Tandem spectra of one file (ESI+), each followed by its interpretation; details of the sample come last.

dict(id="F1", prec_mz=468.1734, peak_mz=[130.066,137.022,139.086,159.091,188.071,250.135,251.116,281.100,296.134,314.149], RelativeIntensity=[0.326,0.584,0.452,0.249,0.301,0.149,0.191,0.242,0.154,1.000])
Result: Tentative formulas, best first: C17H31N3O10P+ (score 0.09, explains 100%). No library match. RT = 10.7 min

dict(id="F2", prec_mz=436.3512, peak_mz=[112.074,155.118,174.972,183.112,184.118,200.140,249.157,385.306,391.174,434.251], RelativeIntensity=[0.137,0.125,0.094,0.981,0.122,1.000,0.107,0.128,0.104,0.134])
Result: Ion formula probably C25H46N3O3+. Confidence 0.83. RT = 11.5 min.
Peaks: 200.140: C9H18N3O2+; 183.112: C9H15N2O2+; 155.118: C8H15N2O+; 112.074: C6H10NO+

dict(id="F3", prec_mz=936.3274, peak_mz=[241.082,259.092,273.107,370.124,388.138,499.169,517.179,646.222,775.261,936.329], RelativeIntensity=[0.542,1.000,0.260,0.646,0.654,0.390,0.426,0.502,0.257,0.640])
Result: No formula scored well. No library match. RT = 8.3 min

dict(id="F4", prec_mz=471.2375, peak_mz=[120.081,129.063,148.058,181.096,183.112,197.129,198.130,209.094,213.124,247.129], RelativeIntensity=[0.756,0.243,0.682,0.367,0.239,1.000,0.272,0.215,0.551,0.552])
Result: No formula scored well. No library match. RT = 9.3 min

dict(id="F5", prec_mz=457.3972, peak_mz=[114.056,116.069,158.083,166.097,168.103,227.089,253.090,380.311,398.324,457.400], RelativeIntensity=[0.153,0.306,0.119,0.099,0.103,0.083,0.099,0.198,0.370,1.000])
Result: Neutral losses: C3H9N to 398.324. Low-mass fragments fit 116.069 C5H10NO2+, 114.056 C5H8NO2+. No formula scored well. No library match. RT = 10.2 min

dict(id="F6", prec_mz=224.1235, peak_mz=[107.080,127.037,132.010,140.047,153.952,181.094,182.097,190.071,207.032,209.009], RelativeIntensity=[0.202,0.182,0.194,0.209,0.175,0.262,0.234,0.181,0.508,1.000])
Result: Low-mass fragments fit 107.080 C3H11N2O2+. No formula scored well. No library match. RT = 10.0 min

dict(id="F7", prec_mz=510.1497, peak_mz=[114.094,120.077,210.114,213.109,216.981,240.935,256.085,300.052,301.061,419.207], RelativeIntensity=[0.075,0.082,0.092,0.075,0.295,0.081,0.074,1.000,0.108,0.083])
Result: Tentative formulas, best first: C27H29NO5PS+ (score 0.10, explains 88%). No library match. RT = 10.5 min

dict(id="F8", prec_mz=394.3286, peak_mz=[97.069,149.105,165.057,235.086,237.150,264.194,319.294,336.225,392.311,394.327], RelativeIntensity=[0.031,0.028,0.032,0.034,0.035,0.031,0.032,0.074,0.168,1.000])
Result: Neutral losses: C2H5NO2 to 319.294. No formula scored well. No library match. RT = 11.6 min

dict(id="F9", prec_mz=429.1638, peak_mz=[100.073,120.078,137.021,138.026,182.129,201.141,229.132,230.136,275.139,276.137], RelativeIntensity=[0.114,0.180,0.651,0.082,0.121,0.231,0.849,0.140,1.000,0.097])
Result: No formula scored well. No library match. RT = 11.0 min

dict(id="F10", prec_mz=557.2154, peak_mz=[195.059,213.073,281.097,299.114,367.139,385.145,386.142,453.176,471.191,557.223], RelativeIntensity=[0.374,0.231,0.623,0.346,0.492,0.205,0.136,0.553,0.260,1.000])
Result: Ion formula probably C24H38NaO13+. A better scan would help confirm this. Confidence 0.68. RT = 10.1 min.
Structure candidates for C24H38O13 [M+Na]+, most likely first: CC(O)CC(=O)OC(C)CC(=O)OC(C)CC(=O)OC(C)CC(=O)OC(C)CC(=O)OC(C)CC(=O)O: 0.49; other: 0.51
Peaks: 557.223: precursor; 471.191: C22H31O11+; 299.114: C14H19O7+; 213.073: C8H14NaO5+

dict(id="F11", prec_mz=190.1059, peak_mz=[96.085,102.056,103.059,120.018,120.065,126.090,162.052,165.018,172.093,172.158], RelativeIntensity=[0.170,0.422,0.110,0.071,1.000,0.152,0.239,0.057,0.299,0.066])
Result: Ion formula probably C8H16NO4+. Confidence 0.70. RT = 8.6 min.
Peaks: 126.090: C7H12NO+; 120.065: C4H10NO3+; 102.056: C4H8NO2+

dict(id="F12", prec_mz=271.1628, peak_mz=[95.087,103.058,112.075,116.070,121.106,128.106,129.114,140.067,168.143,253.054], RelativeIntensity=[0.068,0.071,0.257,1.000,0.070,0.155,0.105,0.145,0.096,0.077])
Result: Low-mass fragments fit 116.070 C5H10NO2+. No formula scored well. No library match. RT = 9.4 min

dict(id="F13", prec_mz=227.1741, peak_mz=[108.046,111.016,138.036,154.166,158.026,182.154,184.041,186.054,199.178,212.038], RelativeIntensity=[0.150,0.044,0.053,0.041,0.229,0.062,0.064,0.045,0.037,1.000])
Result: Ion formula probably C12H23N2O2+. A better scan would help confirm this. Much of the strong signal is not assigned to this ion. RT = 9.8 min

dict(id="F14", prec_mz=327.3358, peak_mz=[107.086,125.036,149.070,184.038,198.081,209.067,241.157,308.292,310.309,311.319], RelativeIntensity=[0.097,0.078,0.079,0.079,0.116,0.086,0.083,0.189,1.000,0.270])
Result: Ion formula probably C20H43N2O+. Confidence 0.59. RT = 10.1 min.
Structure candidates for C20H42N2O [M+H]+, most likely first: N-(2-aminoethyl)octadecanamide, CCCCCCCCCCCCCCCCCC(=O)NCCN: 0.14; other: 0.86
Peaks: 310.309: C20H40NO+; 107.086: C8H11+

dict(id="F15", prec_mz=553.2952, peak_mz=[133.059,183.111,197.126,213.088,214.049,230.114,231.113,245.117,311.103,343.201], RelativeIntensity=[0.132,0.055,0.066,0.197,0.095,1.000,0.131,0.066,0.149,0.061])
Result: C25H41N6O8+; most likely C25H40N6O8 as [M+H]+. No structure assigned. A better scan would help confirm this. Confidence 0.92. RT = 9.2 min.
Peaks: 231.113: C13H15N2O2+; 230.114: C9H16N3O4+; 214.049: C12H8NO3+; 197.126: C5H17N4O4+; 183.111: C4H15N4O4+

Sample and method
Organism listed for the study: Colostethus panamansis
MS platform: maXis
Study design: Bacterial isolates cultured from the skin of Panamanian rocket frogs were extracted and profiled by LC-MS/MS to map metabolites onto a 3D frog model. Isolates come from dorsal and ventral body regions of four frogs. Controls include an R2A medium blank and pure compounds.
Run details: setting: ventral skin; medium: R2A broth; extract: ethyl acetate
Data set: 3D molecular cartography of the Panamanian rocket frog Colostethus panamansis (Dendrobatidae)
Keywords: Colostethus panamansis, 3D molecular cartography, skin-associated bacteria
